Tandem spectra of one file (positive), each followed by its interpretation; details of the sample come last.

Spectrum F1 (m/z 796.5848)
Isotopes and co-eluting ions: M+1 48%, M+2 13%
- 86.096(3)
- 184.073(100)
C45H83NO8P+; most likely C45H82NO8P as [M+H]+. No structure assigned. Class: Glycerophospholipids. (p = 0.89). Retention time: 676 s. Collision energy 30.
Peak assignments: 184.073 = C5H15NO4P+

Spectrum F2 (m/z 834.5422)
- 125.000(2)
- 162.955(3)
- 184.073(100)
Tentative composition C45H82KNO8P+. The spectrum may be mixed. Retention time: 674 s. Collision energy 30.

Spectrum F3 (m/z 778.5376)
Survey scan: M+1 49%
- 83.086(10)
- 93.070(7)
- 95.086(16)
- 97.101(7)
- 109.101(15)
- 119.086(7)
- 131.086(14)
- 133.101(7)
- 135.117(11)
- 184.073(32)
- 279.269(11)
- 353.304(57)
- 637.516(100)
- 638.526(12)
Ion formula C44H77NO8P+; adduct and structure open. Class: Glycerophospholipids. (p = 1.00). Retention time: 678 s. Collision energy 30.
Peak assignments: 83.086 = C6H11+; 93.070 = C7H9+; 95.086 = C7H11+; 97.101 = C7H13+; 109.101 = C8H13+; 119.086 = C9H11+; 131.086 = C10H11+; 133.101 = C10H13+; 135.117 = C10H15+; 184.073 = C5H15NO4P+; 353.304 = C22H41O3+; 638.526 = C38H73NO4P+

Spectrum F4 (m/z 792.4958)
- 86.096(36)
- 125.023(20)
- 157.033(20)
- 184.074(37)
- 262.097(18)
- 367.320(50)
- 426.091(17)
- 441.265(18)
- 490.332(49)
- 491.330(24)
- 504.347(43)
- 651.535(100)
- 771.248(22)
By mass alone: 125.023 C6H5O3+, 86.096 C5H12N+. Retention time: 747 s. Collision energy 30.

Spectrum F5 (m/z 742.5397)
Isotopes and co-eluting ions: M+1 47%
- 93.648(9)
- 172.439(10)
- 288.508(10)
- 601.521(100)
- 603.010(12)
Ion formula C41H77NO8P+; adduct and structure open. A better scan would help confirm this. Retention time: 742 s. Collision energy 30.

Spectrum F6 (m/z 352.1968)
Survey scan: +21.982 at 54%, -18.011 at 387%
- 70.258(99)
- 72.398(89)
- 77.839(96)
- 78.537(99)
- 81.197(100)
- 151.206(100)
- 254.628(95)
Tentative composition C15H30NO8+. This ion alone may not settle the call. Some main peaks are unassigned, so the spectrum may be mixed. Retention time: 680 s. Collision energy 30.

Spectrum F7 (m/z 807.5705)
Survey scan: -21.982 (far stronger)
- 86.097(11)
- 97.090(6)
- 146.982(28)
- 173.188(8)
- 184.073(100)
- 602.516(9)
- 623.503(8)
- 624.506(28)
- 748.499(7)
Tentatively the lipid PC 38:6 (C46H80NO8P, [M+H]+). What was isolated is the M+1 isotope of that ion. (p = 0.68). Retention time: 737 s. Collision energy 30.

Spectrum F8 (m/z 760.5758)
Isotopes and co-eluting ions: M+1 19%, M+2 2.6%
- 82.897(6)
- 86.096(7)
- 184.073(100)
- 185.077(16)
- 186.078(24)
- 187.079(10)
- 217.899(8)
Likely the lipid PC 34:2 (C42H80NO8P, [M+H]+). What was isolated is the M+2 isotope of that ion. (p = 0.83). Retention time: 695 s. Collision energy 30.

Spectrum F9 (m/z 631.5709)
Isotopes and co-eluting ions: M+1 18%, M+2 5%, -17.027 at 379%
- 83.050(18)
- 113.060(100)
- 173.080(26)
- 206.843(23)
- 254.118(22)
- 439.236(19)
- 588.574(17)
C37H76NO6+; most likely C37H72O6 as [M+NH4]+. No structure assigned. What was isolated is the M+1 isotope of that ion. (p = 0.75). Retention time: 707 s. Collision energy 30.

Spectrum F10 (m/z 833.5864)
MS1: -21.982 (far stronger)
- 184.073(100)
Ion formula C46H84NNaO8P+; adduct and structure open. Class: Glycerophospholipids. What was isolated is the M+1 isotope of that ion. (p = 0.95). Retention time: 736 s. Collision energy 30.

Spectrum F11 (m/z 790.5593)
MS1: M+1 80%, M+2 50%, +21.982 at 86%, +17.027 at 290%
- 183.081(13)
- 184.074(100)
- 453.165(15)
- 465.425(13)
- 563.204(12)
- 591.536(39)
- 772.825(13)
Tentative composition C42H81NO10P+. (p = 0.74). Retention time: 721 s. Collision energy 30.
Peak assignments: 183.081 = C13H11O+; 184.074 = C5H15NO4P+

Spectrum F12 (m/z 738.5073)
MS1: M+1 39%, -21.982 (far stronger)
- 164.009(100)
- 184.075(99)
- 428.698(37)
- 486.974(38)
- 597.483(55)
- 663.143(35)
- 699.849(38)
Tentative composition C41H73NO8P+. Retention time: 696 s. Collision energy 30.

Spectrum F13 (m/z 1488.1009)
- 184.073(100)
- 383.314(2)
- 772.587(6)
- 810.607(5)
Tentatively CCCCCCC=CCCCCCCCC(=O)OCC(COP(=O)(O)OCCN(C)C)OC(=O)CCCCCCCCC=CCCCCCCC or a related isomer (C41H78NO8P, [2M+H]+). Class: Glycerophospholipids. This ion alone may not settle the call. (p = 0.52). Retention time: 721 s. Collision energy 30.
Peak assignments: 184.073 = C5H15NO4P+

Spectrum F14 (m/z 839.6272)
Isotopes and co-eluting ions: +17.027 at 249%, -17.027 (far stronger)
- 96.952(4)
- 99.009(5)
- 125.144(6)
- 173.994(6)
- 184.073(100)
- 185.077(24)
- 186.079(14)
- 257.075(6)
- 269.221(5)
Tentative composition C47H88N2O8P+. Retention time: 752 s. Collision energy 30.
Peak assignments: 173.994 = C5H5NO4P+; 184.073 = C5H15NO4P+

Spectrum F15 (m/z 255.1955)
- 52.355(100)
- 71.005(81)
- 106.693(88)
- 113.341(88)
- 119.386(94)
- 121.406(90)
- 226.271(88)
Ion formula C15H27O3+; adduct and structure open. A better scan would help confirm this. Some main peaks are unassigned, so the spectrum may be mixed. The spectrum may be mixed. Retention time: 685 s. Collision energy 30.

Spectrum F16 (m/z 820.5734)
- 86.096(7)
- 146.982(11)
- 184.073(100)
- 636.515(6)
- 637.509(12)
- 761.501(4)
Tentative composition C43H83NO11P+. Class: Glycerophospholipids. (p = 0.63). Retention time: 709 s. Collision energy 30.
Peak assignments: 86.096 = C5H12N+; 184.073 = C5H15NO4P+

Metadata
Species: Caenorhabditis elegans
Mass spectrometer: Thermo Orbitrap ID-X Tribrid
Study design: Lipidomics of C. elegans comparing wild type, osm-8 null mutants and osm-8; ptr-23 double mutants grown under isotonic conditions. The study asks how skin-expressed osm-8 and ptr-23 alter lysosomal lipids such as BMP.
Time: day 1 adult
Material: whole worms (day 1 adults)
Method: positive mode lipidomics, C18
Medium: NGM plates with OP50, 51 mM NaCl
Genotype: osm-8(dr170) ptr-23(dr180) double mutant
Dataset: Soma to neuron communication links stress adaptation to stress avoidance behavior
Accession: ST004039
